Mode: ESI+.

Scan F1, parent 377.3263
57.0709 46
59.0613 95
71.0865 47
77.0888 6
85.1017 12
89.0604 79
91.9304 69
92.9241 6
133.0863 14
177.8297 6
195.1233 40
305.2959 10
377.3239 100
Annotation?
Low-mass fragments fit 89.0604 C4H9O2+, 85.1017 C6H13+, 71.0865 C5H11+, 59.0613 C2H7N2+, 57.0709 C4H9+. RT 243 s.

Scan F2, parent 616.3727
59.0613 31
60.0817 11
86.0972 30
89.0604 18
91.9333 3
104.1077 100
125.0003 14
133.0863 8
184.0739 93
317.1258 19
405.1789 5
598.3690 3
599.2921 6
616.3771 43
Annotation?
Low-mass fragments fit 104.1077 C5H14NO+, 89.0604 C4H9O2+, 86.0972 C5H12N+, 60.0817 C3H10N+, 59.0613 C2H7N2+. RT 241 s.

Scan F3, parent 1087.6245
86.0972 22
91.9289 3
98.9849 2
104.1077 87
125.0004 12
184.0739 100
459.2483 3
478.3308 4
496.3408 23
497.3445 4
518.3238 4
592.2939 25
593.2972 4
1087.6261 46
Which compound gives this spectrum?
Low-mass fragments fit 104.1077 C5H14NO+, 86.0972 C5H12N+. RT 228 s.

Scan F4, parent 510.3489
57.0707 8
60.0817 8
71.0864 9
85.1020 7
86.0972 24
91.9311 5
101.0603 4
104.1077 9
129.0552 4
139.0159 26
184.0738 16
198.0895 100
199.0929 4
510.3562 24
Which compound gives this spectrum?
Low-mass fragments fit 104.1077 C5H14NO+, 86.0972 C5H12N+, 85.1020 C6H13+, 71.0864 C5H11+, 60.0817 C3H10N+, 57.0707 C4H9+. RT 231 s.

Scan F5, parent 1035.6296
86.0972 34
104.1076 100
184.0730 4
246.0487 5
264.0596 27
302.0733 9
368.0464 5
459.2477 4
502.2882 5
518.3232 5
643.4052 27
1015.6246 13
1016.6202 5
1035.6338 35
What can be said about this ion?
Precursor loses HF to 1015.6246. Low-mass fragments fit 104.1076 C5H14NO+, 86.0972 C5H12N+. RT 231 s.

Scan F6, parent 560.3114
59.0614 15
86.0972 17 C5H12N+
88.1126 2
91.9312 9
104.1077 100 C5H14NO+
147.0808 10 C10H11O+
318.9702 4
319.2034 2
375.0336 2
431.0942 9
487.1555 2
501.2388 19 C23H43KO7P+
543.2213 6
560.3122 49 C26H52KNO7P+ (precursor)
Annotation?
Likely the lipid LPC 18:1 (C26H52NO7P, [M+K]+). RT 241 s.

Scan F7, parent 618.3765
59.0613 28
60.0816 3
86.0971 16 C5H12N+
88.1128 100 C5H14N+
89.0605 5
91.9279 8
91.9343 6
104.1077 46 C5H14NO+
105.1108 2
121.0667 2
125.0000 5 C2H6O4P+
184.0740 46
185.0775 3
618.3790 11 C31H57NO9P+ (precursor)
Identity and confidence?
A weak lead: PE 26:3;O, C31H56NO9P, [M+H]+. The call may need more than this one scan. RT 240 s.

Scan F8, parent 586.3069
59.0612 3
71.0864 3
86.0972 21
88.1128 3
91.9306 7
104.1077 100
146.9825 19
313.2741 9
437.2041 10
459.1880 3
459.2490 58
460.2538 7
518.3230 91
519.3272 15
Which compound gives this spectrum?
Low-mass fragments fit 104.1077 C5H14NO+, 86.0972 C5H12N+. RT 228 s.

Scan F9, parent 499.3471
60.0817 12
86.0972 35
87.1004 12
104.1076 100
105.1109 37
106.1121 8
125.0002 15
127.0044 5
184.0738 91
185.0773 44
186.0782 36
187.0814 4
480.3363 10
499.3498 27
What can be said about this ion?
Low-mass fragments fit 127.0044 C5H3O4+, 104.1076 C5H14NO+, 86.0972 C5H12N+, 60.0817 C3H10N+. RT 235 s.

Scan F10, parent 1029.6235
86.0972 17 C5H12N+
91.9330 15
104.1077 100 C5H14NO+
105.1105 3
124.9997 2
130.0105 2
184.0734 16
475.2245 13
497.3450 4
518.3224 3
534.2968 94
535.3015 12
769.4680 2
1029.6243 12 C48H100KN2O14P2+ (precursor)
What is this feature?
Tentative composition C48H100KN2O14P2+. Another ion of the same compound would help confirm this. RT 230 s.

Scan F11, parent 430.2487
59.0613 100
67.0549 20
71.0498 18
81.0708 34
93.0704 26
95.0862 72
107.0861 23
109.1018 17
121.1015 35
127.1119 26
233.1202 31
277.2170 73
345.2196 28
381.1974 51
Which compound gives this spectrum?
Low-mass fragments fit 121.1015 C9H13+, 109.1018 C8H13+, 107.0861 C8H11+, 95.0862 C7H11+, 93.0704 C7H9+, 81.0708 C6H9+, 67.0549 C5H7+, 59.0613 C2H7N2+. Ranked ion formulas (unconfirmed): C27H32N3O2+, score 0.30. RT 242 s.

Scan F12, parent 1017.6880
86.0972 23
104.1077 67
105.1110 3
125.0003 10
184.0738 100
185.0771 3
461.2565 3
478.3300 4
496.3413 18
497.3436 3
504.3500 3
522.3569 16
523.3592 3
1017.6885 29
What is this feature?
Low-mass fragments fit 104.1077 C5H14NO+, 86.0972 C5H12N+. RT 234 s.

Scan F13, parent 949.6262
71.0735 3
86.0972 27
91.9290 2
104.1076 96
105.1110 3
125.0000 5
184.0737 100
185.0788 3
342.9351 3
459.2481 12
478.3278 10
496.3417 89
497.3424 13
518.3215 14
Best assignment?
Low-mass fragments fit 104.1076 C5H14NO+, 86.0972 C5H12N+. RT 240 s.

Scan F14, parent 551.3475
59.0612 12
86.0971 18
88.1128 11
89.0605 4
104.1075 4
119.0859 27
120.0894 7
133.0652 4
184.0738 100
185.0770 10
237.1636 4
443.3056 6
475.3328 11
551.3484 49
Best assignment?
Low-mass fragments fit 119.0859 C9H11+, 88.1128 C5H14N+, 86.0971 C5H12N+, 59.0612 C2H7N2+. RT 235 s.

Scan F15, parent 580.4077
59.0613 2
60.0817 4
84.9121 5
86.0972 16 C5H12N+
89.0606 3
104.1077 24 C5H14NO+
125.0005 6 C2H6O4P+
184.0739 100
185.0780 3
198.9685 3
281.1680 2
522.3569 24 C26H53NO7P+
523.3610 5
563.3340 4
What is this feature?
Tentative composition C28H59N3O7P+. RT 226 s.

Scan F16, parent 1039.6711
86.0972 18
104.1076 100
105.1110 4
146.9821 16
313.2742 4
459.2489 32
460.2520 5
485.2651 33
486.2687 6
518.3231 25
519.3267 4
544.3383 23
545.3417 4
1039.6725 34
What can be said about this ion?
Low-mass fragments fit 104.1076 C5H14NO+, 86.0972 C5H12N+. RT 243 s.

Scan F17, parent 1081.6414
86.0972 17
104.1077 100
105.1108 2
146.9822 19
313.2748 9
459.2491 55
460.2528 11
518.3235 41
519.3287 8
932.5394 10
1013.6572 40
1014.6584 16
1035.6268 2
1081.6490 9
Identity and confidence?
Low-mass fragments fit 104.1077 C5H14NO+, 86.0972 C5H12N+. RT 227 s.

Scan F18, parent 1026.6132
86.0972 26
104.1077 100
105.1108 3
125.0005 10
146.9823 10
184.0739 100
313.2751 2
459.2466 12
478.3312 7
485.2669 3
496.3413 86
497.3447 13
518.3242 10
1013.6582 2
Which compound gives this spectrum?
Low-mass fragments fit 104.1077 C5H14NO+, 86.0972 C5H12N+. RT 230 s.

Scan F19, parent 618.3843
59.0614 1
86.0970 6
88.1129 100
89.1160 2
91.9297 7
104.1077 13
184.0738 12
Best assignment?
Low-mass fragments fit 104.1077 C5H14NO+, 88.1129 C5H14N+, 86.0970 C5H12N+. Ranked ion formulas (unconfirmed): C31H56NO11+, score 0.12. RT 229 s.

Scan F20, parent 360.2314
57.0709 19 C4H9+
71.0864 51 C5H11+
85.1020 31 C6H13+
89.0604 43
91.9291 5
91.9341 4
95.0861 2
129.0185 10
155.0262 33 C8H8ClO+
199.0516 3
204.2021 2
217.0631 100 C10H14ClO3+
218.0668 8
281.1678 4 C17H26ClO+
Which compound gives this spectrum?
Likely formula C19H31ClO3 ([M+NH4]+, ion C19H35ClNO3+). RT 239 s.

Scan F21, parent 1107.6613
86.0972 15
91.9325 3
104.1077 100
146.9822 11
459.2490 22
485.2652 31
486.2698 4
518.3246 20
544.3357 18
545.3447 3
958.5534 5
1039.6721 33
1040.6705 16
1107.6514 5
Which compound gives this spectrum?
Low-mass fragments fit 104.1077 C5H14NO+, 86.0972 C5H12N+. RT 243 s.

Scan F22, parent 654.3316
57.0708 17 C4H9+
83.0499 24 C5H7O+
147.1171 25 C11H15+
227.0469 4
239.0474 9
337.0242 57
393.0869 23 C15H23O8P2+
469.1184 11 C21H27O8P2+
525.1816 39 C25H35O8P2+
526.1851 6
581.2441 72 C29H43O8P2+
582.2484 14
637.3068 100 C33H51O8P2+
638.3105 24
Identity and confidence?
Tentatively CC(C)(C)c1ccc(OP2(=O)OCC3(CO2)COP(=O)(Oc2ccc(C(C)(C)C)cc2C(C)(C)C)OC3)c(C(C)(C)C)c1 (C33H50O8P2, [M+NH4]+). RT 245 s.
Chance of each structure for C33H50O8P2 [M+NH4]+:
- CC(C)(C)c1ccc(OP2(=O)OCC3(CO2)COP(=O)(Oc2ccc(C(C)(C)C)cc2C(C)(C)C)OC3)c(C(C)(C)C)c1, p=0.64
- other, p=0.36

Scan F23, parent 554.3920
60.0817 6 C3H10N+
71.0738 1
86.0972 21 C5H12N+
104.1076 78 C5H14NO+
105.1110 3
125.0003 9 C2H6O4P+
184.0738 100
185.0771 3
258.1115 1
313.2747 3
478.3314 7 C24H49NO6P+
479.3348 1
496.3413 73 C24H51NO7P+
497.3443 12
What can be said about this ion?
Likely formula C26H53N2O7P ([M+NH4]+, ion C26H57N3O7P+). RT 242 s.

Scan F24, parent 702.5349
59.0613 40
87.0445 10 C4H7O2+
89.0605 100 C4H9O2+
91.9274 7
91.9324 13
104.1076 13
130.0336 5
133.0863 59 C6H13O3+
177.1124 7 C8H17O4+
184.0736 20
278.8138 6
503.3076 31 C22H47O12+
702.5358 25 C35H76NO12+ (precursor)
Which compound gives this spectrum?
Likely formula C35H72O12 ([M+NH4]+, ion C35H76NO12+). This scan alone may not settle the call. RT 242 s.
Chance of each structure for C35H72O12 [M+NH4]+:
- CCCCCCCCCCCCCOCCOCCOCCOCCOCCOCCOCCOCCOCCOCCOCCO, p=0.37
- CC(C)CCCCCCCCCCOCCOCCOCCOCCOCCOCCOCCOCCOCCOCCOCCO, p=0.03
- other, p=0.60

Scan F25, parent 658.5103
57.0707 3
59.0613 100
73.0293 3
87.0446 3
89.0605 71 C4H9O2+
91.9306 9
104.1076 8
133.0863 38 C6H13O3+
177.1123 11 C8H17O4+
315.1297 3
459.2824 29 C20H43O11+
460.2846 3
601.2767 15
658.5091 14 C33H72NO11+ (precursor)
Identity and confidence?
Likely formula C33H68O11 ([M+NH4]+, ion C33H72NO11+). RT 242 s.
Chance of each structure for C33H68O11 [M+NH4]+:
- C13-Alcohol-10-ethoxylate, CCCCCCCCCCCCCOCCOCCOCCOCCOCCOCCOCCOCCOCCOCCO, p=0.23
- CCCCCCCCCCCC(C)OCCOCCOCCOCCOCCOCCOCCOCCOCCOCCO, p=0.16
- other, p=0.61

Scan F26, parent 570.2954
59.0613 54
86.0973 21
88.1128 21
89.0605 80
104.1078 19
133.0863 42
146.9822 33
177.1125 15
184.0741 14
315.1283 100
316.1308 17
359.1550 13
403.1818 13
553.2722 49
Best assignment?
Precursor loses NH3 to 553.2722. Low-mass fragments fit 104.1078 C5H14NO+, 89.0605 C4H9O2+, 88.1128 C5H14N+, 86.0973 C5H12N+, 59.0613 C2H7N2+. RT 241 s.

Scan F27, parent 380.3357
69.0706 7 C5H9+
81.0706 7 C6H9+
89.0605 86
91.9324 7
93.0707 8 C7H9+
95.0863 14 C7H11+
107.0861 8 C8H11+
133.0863 34
151.0969 6 C6H15O4+
177.1127 7
195.1233 100 C8H19O5+
196.1266 7
277.2173 9
363.3109 6 C20H43O5+
Best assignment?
Tentatively 3,6,9,12-Tetraoxatetracosan-1-ol, CCCCCCCCCCCCOCCOCCOCCOCCO or a related isomer (C20H42O5, [M+NH4]+). RT 241 s.
Chance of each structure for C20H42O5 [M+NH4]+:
- 3,6,9,12-Tetraoxatetracosan-1-ol, CCCCCCCCCCCCOCCOCCOCCOCCO, p=0.66
- 2-[2-[2-(2-dodecan-2-yloxyethoxy)ethoxy]ethoxy]ethanol, CCCCCCCCCCC(C)OCCOCCOCCOCCO, p=0.09
- 2-[2-[2-(2-dodecan-3-yloxyethoxy)ethoxy]ethoxy]ethanol, CCCCCCCCCC(CC)OCCOCCOCCOCCO, p=0.06
- other, p=0.19

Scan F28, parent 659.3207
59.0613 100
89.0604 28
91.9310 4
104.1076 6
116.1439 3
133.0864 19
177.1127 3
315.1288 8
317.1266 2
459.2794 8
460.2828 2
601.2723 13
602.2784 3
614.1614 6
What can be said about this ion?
Low-mass fragments fit 104.1076 C5H14NO+, 89.0604 C4H9O2+, 59.0613 C2H7N2+. RT 239 s.

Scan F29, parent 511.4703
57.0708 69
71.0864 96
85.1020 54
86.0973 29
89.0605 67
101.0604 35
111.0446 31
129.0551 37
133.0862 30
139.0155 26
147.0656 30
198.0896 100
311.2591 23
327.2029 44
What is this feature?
Low-mass fragments fit 89.0605 C4H9O2+, 86.0973 C5H12N+, 85.1020 C6H13+, 71.0864 C5H11+, 57.0708 C4H9+. RT 228 s.

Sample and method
Species: Homo sapiens
Acquired on: Q-Exactive
Preparation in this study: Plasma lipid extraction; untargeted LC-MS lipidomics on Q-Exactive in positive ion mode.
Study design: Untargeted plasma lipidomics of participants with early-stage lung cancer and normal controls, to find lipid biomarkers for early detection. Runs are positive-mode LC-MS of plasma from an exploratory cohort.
Method: positive mode LC-MS, Q-Exactive
Clinical group: normal control
Material: plasma
Study: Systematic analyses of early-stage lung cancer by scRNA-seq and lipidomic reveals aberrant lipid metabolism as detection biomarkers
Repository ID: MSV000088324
